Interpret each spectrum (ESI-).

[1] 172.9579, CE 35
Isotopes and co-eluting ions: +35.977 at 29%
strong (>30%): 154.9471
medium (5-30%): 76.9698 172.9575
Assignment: Reads as inorganic or metal-containing ion. Retention time: 295 s.

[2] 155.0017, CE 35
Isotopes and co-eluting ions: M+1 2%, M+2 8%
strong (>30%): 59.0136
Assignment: Tentative composition C3H7O5S-. This spectrum alone may not be enough to confirm it. Retention time: 295 s.
Assigned peaks: 59.0136 C2H3O2-
Possible structures for C3H8O5S [M-H]- (probability): 0.45 LLQ, O=S(=O)(O)CC(O)CO | 0.03 2,2-dihydroxypropane-1-sulfonic acid, CC(O)(O)CS(=O)(=O)O | 0.52 something else

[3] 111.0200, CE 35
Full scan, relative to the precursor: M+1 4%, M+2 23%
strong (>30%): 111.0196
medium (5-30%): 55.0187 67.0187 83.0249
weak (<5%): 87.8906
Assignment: Ion C4H3N2O2-, likely [M-H]- of C4H4N2O2; structure open. Retention time: 296 s.
Assigned peaks: 55.0187 C3H3O- | 83.0249 C3H3N2O- | 111.0196 C4H3N2O2- (precursor)

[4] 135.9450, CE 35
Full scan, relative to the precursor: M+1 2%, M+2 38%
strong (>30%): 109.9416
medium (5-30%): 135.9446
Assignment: Reads as inorganic or metal-containing ion. A better scan would help confirm this. Retention time: 296 s.

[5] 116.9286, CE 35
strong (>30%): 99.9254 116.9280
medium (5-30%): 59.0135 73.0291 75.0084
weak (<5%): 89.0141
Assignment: Reads as inorganic or metal-containing ion. A better scan would help confirm this. Retention time: 297 s.

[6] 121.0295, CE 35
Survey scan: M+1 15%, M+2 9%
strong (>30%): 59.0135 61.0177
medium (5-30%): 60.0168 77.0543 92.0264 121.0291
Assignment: Ion C7H5O2-, likely [M-H]- of C7H6O2; structure open. Retention time: 297 s.

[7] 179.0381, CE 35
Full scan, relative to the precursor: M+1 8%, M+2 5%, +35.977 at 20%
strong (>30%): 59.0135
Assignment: Tentative composition C6H11O4S-. Retention time: 297 s.
Assigned peaks: 59.0135 C2H3O2-

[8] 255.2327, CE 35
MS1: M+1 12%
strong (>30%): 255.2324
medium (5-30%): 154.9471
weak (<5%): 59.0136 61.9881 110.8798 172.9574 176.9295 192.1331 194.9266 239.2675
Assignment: Ion formula C16H31O2-; adduct and structure open. Retention time: 297 s.

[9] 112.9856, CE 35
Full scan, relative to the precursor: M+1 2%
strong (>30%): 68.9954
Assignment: Tentatively Trifluoroacetic acid, O=C(O)C(F)(F)F (C2HF3O2, [M-H]-). A better scan would help confirm this. Retention time: 298 s.
Assigned peaks: 68.9954 CF3-
Possible structures for C2HF3O2 [M-H]- (probability): 0.54 Trifluoroacetic acid, O=C(O)C(F)(F)F | 0.09 2,2-difluoro-2-hydroxyacetyl fluoride, O=C(F)C(O)(F)F | 0.04 difluoromethyl carbonofluoridate, O=C(F)OC(F)F | 0.33 something else

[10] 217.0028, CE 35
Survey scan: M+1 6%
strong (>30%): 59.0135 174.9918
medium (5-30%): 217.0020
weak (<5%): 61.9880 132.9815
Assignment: Neutral losses: C2H2O to 174.9918. Fragments with one fitting formula: 59.0135 C2H3O2-. Retention time: 298 s.

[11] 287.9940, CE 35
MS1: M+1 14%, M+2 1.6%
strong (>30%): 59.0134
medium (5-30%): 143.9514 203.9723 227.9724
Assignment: Neutral losses: C2H4O2 to 227.9724. Fragments with one fitting formula: 59.0134 C2H3O2-. Ranked ion formulas (unconfirmed): C8H6N3O7S- (score 0.11, explains 100%). Retention time: 298 s.

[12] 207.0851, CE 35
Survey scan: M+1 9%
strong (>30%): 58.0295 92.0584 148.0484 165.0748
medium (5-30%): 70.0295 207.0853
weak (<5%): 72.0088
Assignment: Neutral losses: C2H2O to 165.0748. Fragments with one fitting formula: 70.0295 C3H4NO-, 58.0295 C2H4NO-. Retention time: 298 s.

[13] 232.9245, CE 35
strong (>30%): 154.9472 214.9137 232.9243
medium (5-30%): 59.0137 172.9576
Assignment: Reads as inorganic or metal-containing ion. Retention time: 299 s.

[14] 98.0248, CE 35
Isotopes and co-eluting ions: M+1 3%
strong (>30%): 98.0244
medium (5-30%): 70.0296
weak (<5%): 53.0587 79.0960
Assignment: Ion C4H4NO2-, likely [M-H]- of C4H5NO2; structure open. Retention time: 299 s.

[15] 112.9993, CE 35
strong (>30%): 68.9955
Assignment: Tentative composition C3HN2O3-. A better scan would help confirm this. Some main peaks are unassigned, so the spectrum may be mixed. The spectrum may be mixed. Retention time: 299 s.

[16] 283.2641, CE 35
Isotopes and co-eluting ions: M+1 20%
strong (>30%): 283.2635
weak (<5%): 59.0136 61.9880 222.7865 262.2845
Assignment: Ion formula C18H35O2-; adduct and structure open. Retention time: 299 s.

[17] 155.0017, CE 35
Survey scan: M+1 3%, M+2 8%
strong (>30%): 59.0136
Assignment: Tentative composition C3H7O5S-. This spectrum alone may not be enough to confirm it. Retention time: 300 s.
Assigned peaks: 59.0136 C2H3O2-
Possible structures for C3H8O5S [M-H]- (probability): 0.45 LLQ, O=S(=O)(O)CC(O)CO | 0.03 2,2-dihydroxypropane-1-sulfonic acid, CC(O)(O)CS(=O)(=O)O | 0.52 something else

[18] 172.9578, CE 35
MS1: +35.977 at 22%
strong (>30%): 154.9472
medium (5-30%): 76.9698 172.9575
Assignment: Reads as inorganic or metal-containing ion. Retention time: 300 s.

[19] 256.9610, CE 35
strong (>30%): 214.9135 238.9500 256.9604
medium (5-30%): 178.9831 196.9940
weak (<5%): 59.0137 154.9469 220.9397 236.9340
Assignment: Reads as inorganic or metal-containing ion. Retention time: 301 s.

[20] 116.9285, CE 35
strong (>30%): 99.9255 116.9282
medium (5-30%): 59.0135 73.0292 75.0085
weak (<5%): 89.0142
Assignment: Reads as inorganic or metal-containing ion. A better scan would help confirm this. Retention time: 301 s.

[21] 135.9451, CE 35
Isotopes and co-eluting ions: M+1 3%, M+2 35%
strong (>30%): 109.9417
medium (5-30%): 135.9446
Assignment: Reads as inorganic or metal-containing ion. Retention time: 301 s.

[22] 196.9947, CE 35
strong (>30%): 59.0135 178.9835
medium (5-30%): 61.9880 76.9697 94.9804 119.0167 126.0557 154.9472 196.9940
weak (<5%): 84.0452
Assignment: Neutral losses: H2O to 178.9835, C3H6 to 154.9472. Ranked ion formulas (unconfirmed): C5H9O4S2- (score 0.79, explains 67%). If C5H9O4S2-: fragment formulas: 178.9835 C5H7O3S2-, 154.9472 C2H3O4S2-, 119.0167 C4H7O2S-, 94.9804 CH3O3S-, 76.9697 CHO2S-, 59.0135 C2H3O2-. Retention time: 301 s.

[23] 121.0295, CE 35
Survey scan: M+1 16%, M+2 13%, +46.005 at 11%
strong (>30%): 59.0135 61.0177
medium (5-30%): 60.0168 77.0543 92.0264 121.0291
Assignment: Ion C7H5O2-, likely [M-H]- of C7H6O2; structure open. Retention time: 302 s.

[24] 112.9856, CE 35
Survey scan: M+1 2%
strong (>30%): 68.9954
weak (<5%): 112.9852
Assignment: [M-H]- of C2HF3O2, probably Trifluoroacetic acid, O=C(O)C(F)(F)F. A better scan would help confirm this. Retention time: 302 s.
Assigned peaks: 68.9954 CF3- | 112.9852 C2F3O2- (precursor)
Possible structures for C2HF3O2 [M-H]- (probability): 0.77 Trifluoroacetic acid, O=C(O)C(F)(F)F | 0.23 something else

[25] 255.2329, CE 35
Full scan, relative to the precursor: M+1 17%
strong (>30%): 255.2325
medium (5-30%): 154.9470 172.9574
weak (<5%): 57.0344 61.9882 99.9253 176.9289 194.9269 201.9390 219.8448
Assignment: Ion formula C16H31O2-; adduct and structure open. Retention time: 302 s.

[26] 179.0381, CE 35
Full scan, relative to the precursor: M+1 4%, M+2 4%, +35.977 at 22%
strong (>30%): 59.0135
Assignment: Tentative composition C6H11O4S-. Retention time: 302 s.
Assigned peaks: 59.0135 C2H3O2-

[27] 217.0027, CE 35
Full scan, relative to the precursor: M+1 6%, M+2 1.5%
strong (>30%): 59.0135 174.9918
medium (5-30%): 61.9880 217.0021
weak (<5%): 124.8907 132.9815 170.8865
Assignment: Neutral losses: C2H2O to 174.9918. Fragments with one fitting formula: 59.0135 C2H3O2-. Retention time: 303 s.

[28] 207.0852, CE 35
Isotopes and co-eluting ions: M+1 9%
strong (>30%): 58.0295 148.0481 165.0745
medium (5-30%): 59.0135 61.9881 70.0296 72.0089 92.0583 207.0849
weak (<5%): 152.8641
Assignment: Neutral losses: C2H2O to 165.0745. Fragments with one fitting formula: 72.0089 C2H2NO2-, 70.0296 C3H4NO-, 59.0135 C2H3O2-, 58.0295 C2H4NO-. Retention time: 303 s.

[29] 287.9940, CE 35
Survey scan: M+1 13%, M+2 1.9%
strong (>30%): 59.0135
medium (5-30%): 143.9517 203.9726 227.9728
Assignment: Fragments with one fitting formula: 59.0135 C2H3O2-. Ranked ion formulas (unconfirmed): C8H6N3O7S- (score 0.12, explains 100%); C8H8N3O5P2- (score 0.11, explains 100%). Retention time: 304 s.

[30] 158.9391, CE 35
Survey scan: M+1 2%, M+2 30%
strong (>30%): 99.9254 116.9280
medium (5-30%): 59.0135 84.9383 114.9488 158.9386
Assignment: Reads as inorganic or metal-containing ion. Retention time: 304 s.

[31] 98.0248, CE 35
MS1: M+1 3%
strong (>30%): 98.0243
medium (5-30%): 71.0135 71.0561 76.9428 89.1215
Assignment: Ion C4H4NO2-, likely [M-H]- of C4H5NO2; structure open. Retention time: 304 s.

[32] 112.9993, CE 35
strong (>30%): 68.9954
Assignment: Tentative composition C3HN2O3-. A better scan would help confirm this. Some main peaks are unassigned, so the spectrum may be mixed. The spectrum may be mixed. Retention time: 304 s.

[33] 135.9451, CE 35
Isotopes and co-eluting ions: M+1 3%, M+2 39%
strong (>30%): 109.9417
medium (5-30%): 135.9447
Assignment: Reads as inorganic or metal-containing ion. Retention time: 306 s.

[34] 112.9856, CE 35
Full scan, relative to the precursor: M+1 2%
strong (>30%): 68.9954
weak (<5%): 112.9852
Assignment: Tentatively Trifluoroacetic acid, O=C(O)C(F)(F)F (C2HF3O2, [M-H]-). A better scan would help confirm this. Retention time: 306 s.
Assigned peaks: 68.9954 CF3- | 112.9852 C2F3O2- (precursor)
Possible structures for C2HF3O2 [M-H]- (probability): 0.52 Trifluoroacetic acid, O=C(O)C(F)(F)F | 0.10 2,2-difluoro-2-hydroxyacetyl fluoride, O=C(F)C(O)(F)F | 0.05 difluoromethyl carbonofluoridate, O=C(F)OC(F)F | 0.33 something else

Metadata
Organism or sample type: Homo sapiens
Mass spectrometer: Thermo Orbitrap Fusion Lumos Tribrid
Sample metadata: clinical group: leukemia; material: pre-infusion CD19 CAR-T cells; method: HILIC negative mode; outcome: Long term responders; sample source: CAR-T cells
Project: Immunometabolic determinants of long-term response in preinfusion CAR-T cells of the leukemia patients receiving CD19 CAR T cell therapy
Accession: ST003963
